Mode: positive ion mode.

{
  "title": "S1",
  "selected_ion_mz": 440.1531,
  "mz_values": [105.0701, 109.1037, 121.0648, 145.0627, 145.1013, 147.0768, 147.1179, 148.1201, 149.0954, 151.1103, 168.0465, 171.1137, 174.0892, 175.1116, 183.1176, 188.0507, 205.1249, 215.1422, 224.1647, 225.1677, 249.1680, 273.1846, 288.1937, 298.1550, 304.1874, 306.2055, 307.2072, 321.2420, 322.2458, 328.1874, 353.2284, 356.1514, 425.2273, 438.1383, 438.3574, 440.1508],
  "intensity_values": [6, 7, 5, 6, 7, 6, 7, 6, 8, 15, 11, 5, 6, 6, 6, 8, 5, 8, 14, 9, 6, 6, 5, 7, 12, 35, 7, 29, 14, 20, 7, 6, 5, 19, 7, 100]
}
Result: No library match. Formula: undetermined. Small ions: 147.1179 C11H15+, 105.0701 C8H9+. RT 211 s.

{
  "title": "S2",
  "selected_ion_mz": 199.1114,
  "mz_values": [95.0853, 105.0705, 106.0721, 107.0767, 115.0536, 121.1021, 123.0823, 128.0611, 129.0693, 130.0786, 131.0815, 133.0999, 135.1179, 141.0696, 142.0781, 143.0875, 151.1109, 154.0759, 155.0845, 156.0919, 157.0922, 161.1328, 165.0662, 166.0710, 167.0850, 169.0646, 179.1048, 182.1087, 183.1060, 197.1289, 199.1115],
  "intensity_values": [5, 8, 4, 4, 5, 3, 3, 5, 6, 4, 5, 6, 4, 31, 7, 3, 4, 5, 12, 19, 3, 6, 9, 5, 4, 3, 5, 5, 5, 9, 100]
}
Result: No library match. Formula: undetermined. Neutral losses: HF to 179.1048, CH4O to 167.0850. Small ions: 141.0696 C11H9+, 129.0693 C10H9+, 121.1021 C9H13+, 115.0536 C9H7+, 105.0705 C8H9+. RT 234 s.

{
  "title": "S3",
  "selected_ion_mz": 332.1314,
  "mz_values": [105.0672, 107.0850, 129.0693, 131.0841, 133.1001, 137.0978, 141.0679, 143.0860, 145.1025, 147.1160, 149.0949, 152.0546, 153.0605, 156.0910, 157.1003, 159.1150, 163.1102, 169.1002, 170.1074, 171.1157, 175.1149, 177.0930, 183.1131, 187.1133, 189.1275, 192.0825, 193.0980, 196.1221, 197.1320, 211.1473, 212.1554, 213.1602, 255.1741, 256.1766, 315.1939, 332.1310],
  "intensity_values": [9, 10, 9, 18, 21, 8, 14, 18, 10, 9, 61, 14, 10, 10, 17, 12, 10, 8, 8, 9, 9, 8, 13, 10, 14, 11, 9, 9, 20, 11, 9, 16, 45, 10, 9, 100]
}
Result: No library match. Formula: undetermined. Small ions: 147.1160 C11H15+, 143.0860 C11H11+, 129.0693 C10H9+, 107.0850 C8H11+. RT 230 s.

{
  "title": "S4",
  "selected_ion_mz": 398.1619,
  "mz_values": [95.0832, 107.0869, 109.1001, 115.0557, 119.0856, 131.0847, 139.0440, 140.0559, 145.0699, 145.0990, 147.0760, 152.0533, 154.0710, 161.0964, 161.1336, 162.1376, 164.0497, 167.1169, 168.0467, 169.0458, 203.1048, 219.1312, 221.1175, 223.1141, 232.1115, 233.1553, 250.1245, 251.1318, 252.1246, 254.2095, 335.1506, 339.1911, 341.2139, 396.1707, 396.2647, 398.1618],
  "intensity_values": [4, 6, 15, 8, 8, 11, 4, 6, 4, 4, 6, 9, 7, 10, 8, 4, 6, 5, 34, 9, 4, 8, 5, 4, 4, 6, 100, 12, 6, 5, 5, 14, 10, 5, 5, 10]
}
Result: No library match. Formula: undetermined. Small ions: 147.0760 C5H11N2O3+, 131.0847 C10H11+, 119.0856 C9H11+. RT 241 s.

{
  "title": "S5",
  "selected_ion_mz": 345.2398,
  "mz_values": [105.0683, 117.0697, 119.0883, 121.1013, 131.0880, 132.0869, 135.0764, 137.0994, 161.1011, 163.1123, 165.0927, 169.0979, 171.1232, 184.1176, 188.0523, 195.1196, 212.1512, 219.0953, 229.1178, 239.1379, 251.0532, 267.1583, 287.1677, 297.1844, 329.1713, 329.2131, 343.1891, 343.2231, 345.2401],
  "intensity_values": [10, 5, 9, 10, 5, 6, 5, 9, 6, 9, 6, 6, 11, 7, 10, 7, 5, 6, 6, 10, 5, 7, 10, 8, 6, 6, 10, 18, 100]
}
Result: Best ion formula, uncertain: C20H34NaO3+. RT 227 s.

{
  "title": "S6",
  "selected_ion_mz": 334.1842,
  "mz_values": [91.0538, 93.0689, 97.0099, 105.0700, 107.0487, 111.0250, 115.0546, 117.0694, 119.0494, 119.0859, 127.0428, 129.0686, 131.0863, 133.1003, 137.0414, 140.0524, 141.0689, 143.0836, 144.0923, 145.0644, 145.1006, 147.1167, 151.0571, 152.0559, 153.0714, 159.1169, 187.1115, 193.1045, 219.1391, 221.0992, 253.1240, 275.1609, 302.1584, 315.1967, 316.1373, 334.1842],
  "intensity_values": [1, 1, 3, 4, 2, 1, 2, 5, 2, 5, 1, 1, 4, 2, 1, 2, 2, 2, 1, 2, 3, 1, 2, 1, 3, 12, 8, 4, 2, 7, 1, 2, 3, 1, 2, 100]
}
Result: Best ion formula, uncertain: C19H28NO2S+. Estimated probability 0.63. RT 214 s.
Peaks: m/z 334.1842 C19H28NO2S+ (precursor) | m/z 302.1584 C18H24NOS+ loss of CH4O | m/z 253.1240 C14H21O2S+ loss of C5H7N | m/z 221.0992 C13H17OS+ | m/z 219.1391 C14H19O2+ | m/z 193.1045 C12H17S+ | m/z 187.1115 C13H15O+ | m/z 159.1169 C12H15+ | m/z 151.0571 C9H11S+ | m/z 147.1167 C11H15+ | m/z 145.0644 C10H9O+ | m/z 144.0923 C11H12+• | m/z 141.0689 C11H9+ | m/z 140.0524 C7H10NS+ | m/z 137.0414 C8H9S+ | m/z 131.0863 C10H11+ | m/z 119.0859 C9H11+ | m/z 119.0494 C8H7O+ | m/z 117.0694 C9H9+ | m/z 115.0546 C9H7+ | m/z 107.0487 C7H7O+ | m/z 105.0700 C8H9+ | m/z 97.0099 C5H5S+ | m/z 93.0689 C7H9+ | m/z 91.0538 C7H7+

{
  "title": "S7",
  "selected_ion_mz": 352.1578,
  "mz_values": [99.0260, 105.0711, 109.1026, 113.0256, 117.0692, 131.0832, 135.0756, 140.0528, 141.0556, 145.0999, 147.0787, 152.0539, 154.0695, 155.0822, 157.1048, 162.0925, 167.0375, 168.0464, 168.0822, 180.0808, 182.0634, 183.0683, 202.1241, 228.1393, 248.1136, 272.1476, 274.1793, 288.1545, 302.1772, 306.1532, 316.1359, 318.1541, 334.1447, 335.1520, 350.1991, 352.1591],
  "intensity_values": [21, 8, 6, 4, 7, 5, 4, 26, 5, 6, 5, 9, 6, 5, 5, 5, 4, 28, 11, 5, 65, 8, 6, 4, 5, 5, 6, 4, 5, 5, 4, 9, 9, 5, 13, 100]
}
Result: Best ion formula, uncertain: C18H26NO4S+. Estimated probability 0.69. RT 204 s.
Peaks: m/z 352.1591 C18H26NO4S+ (precursor) | m/z 334.1447 C18H24NO3S+ loss of H2O | m/z 316.1359 C18H22NO2S+ loss of 2 H2O | m/z 306.1532 C17H24NO2S+ loss of CH2O2 | m/z 274.1793 C17H24NO2+ loss of CH2O2S | m/z 272.1476 C17H22NS+ loss of CH4O4 | m/z 228.1393 C15H18NO+ | m/z 182.0634 C9H12NOS+ | m/z 180.0808 C13H10N+ | m/z 167.0375 C5H11O4S+ | m/z 157.1048 C9H17S+ | m/z 154.0695 C8H12NS+ | m/z 140.0528 C7H10NS+ | m/z 117.0692 C9H9+ | m/z 99.0260 C5H7S+
Possible structures for C18H25NO4S [M+H]+ (probability): Estradiol sulfamate, CC12CCC3c4ccc(OS(N)(=O)=O)cc4CCC3C1CCC2O: 10% | not listed: 90%

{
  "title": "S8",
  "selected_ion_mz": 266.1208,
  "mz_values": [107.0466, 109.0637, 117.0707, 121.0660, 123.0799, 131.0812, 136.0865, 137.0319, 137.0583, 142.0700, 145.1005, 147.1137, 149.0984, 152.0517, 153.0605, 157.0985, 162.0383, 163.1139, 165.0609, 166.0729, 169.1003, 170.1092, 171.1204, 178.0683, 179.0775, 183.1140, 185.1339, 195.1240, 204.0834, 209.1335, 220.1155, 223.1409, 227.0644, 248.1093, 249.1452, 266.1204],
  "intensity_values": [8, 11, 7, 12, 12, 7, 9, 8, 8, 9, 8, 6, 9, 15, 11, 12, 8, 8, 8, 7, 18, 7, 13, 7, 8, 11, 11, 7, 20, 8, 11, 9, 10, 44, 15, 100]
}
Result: Ion C14H20NO2S+, likely [M+H]+ of C14H19NO2S; structure open. RT 218 s.

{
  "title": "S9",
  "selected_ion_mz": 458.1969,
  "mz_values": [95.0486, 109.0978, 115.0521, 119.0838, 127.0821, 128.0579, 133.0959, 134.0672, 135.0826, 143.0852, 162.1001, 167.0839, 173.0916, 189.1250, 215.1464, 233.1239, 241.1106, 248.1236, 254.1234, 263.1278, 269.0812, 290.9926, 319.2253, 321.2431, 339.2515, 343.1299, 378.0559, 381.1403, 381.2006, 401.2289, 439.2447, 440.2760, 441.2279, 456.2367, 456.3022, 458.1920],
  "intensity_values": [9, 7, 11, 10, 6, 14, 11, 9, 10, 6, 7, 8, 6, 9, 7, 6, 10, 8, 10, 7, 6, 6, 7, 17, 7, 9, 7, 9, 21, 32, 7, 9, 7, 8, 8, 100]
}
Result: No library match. Formula: undetermined. Small ions: 173.0916 C7H13N2O3+, 143.0852 C11H11+. RT 207 s.

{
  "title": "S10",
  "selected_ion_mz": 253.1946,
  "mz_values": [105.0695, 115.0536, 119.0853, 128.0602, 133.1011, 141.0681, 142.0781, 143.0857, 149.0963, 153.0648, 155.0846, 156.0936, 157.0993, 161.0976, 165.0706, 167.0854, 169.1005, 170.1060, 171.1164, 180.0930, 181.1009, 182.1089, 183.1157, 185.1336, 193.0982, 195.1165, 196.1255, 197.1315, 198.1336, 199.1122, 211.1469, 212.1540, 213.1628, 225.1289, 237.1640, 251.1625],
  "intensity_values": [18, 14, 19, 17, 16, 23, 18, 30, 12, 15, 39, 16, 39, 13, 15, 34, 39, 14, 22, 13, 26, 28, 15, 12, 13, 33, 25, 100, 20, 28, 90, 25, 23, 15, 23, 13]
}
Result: Best ion formula, uncertain: C19H25+. Estimated probability 0.87. RT 233 s.
Peaks: m/z 237.1640 C18H21+ loss of CH4 | m/z 213.1628 C16H21+ loss of C3H4 | m/z 211.1469 C16H19+ loss of C3H6 | m/z 197.1315 C15H17+ loss of C4H8 | m/z 196.1255 C15H16+• | m/z 195.1165 C15H15+ loss of C4H10 | m/z 185.1336 C14H17+ loss of C5H8 | m/z 183.1157 C14H15+ loss of C5H10 | m/z 182.1089 C14H14+• | m/z 181.1009 C14H13+ loss of C5H12 | m/z 171.1164 C13H15+ loss of C6H10 | m/z 169.1005 C13H13+ loss of C6H12 | m/z 167.0854 C13H11+ loss of C6H14 | m/z 156.0936 C12H12+• | m/z 155.0846 C12H11+ loss of C7H14 | m/z 143.0857 C11H11+ | m/z 142.0781 C11H10+• | m/z 119.0853 C9H11+ | m/z 115.0536 C9H7+ | m/z 105.0695 C8H9+

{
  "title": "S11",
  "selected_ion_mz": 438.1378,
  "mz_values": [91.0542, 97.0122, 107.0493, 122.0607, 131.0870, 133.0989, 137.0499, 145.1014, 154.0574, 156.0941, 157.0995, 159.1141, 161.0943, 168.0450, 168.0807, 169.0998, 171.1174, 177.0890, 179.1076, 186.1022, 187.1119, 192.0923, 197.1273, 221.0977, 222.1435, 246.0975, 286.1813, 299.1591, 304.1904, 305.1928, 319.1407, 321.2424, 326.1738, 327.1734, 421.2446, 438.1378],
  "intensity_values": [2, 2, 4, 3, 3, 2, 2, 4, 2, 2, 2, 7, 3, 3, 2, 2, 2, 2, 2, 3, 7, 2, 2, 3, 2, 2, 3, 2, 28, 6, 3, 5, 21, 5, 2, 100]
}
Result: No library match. Formula: undetermined. Small ions: 171.1174 C13H15+, 122.0607 C7H8NO+, 91.0542 C7H7+. RT 204 s.

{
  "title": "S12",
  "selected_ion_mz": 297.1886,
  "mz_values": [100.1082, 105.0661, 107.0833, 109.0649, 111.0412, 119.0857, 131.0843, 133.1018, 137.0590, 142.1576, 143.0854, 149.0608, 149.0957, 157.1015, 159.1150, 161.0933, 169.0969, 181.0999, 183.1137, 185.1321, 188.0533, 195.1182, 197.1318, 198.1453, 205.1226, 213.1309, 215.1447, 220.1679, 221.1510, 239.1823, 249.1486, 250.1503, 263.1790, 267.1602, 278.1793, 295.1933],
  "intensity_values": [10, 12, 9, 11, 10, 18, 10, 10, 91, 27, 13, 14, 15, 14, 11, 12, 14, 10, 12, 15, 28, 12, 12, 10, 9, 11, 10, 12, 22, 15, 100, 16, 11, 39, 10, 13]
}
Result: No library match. Formula: undetermined. Small ions: 119.0857 C9H11+. RT 210 s.

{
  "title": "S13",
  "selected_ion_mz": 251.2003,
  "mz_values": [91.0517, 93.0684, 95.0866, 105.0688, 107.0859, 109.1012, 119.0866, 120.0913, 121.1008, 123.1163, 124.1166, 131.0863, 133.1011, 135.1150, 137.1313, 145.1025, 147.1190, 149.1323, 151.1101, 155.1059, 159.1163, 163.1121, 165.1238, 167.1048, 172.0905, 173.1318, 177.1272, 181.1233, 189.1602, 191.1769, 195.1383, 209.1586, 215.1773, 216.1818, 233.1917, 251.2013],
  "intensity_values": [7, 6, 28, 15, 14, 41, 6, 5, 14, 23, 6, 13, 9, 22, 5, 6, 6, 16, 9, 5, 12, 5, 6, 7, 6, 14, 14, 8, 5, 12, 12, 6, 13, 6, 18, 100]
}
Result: Ion formula C16H27O2+; adduct and structure open. RT 239 s.

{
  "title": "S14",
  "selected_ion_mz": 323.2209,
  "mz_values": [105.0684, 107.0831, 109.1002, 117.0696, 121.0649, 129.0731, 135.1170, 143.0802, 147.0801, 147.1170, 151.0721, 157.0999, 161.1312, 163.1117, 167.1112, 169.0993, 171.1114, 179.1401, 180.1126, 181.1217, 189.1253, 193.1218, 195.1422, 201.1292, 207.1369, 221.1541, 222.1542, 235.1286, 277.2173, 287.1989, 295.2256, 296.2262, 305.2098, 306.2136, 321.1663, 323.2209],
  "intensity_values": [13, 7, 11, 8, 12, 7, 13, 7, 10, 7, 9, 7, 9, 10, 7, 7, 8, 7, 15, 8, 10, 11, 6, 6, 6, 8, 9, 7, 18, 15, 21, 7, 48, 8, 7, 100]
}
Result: Best ion formula, uncertain: C19H31O4+. RT 230 s.

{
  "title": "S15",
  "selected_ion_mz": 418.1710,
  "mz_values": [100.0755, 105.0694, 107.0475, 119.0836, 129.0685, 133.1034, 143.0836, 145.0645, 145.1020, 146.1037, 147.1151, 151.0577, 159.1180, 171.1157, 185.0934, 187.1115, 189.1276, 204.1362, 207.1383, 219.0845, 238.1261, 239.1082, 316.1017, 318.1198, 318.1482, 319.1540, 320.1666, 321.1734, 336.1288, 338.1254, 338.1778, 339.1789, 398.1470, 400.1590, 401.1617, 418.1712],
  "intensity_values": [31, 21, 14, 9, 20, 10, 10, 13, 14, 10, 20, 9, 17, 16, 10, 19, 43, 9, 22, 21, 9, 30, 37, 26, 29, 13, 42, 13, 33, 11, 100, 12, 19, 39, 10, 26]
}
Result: Best ion formula, uncertain: C24H30Cl2NO+. Estimated probability 0.60. RT 211 s.
Peaks: m/z 418.1712 C24H30Cl2NO+ (precursor) | m/z 400.1590 C24H28Cl2N+ loss of H2O | m/z 338.1778 C23H27Cl+• | m/z 336.1288 C19H24Cl2N+ loss of C5H6O | m/z 239.1082 C13H18ClNO+• | m/z 189.1276 C13H17O+ | m/z 187.1115 C13H15O+ | m/z 171.1157 C13H15+ | m/z 145.0645 C10H9O+ | m/z 105.0694 C8H9+ | m/z 100.0755 C5H10NO+
Possible structures for C24H29Cl2NO [M+H]+ (probability): Cc1cccc2c1CCC(CN1CCC(c3c(Cl)cccc3Cl)CC1)CC2O: 38% | not listed: 62%

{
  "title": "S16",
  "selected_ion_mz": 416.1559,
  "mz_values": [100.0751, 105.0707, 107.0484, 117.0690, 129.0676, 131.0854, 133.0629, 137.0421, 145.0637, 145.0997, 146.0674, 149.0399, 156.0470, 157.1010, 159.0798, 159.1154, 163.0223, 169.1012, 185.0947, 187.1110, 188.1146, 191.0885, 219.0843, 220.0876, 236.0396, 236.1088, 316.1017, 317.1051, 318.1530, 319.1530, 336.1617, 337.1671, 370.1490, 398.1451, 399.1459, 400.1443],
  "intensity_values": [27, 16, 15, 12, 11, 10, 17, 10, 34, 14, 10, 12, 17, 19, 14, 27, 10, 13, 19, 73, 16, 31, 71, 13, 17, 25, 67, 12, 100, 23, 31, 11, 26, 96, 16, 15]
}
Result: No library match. Formula: undetermined. Neutral losses: H2O to 398.1451, CH2O2 to 370.1490. Small ions: 169.1012 C13H13+, 157.1010 C12H13+, 131.0854 C10H11+, 105.0707 C8H9+. RT 207 s.

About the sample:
Organism: Cyanobacteria
Instrument: maXis
Project: Cyanobacteria Plate 32 33 34
Repository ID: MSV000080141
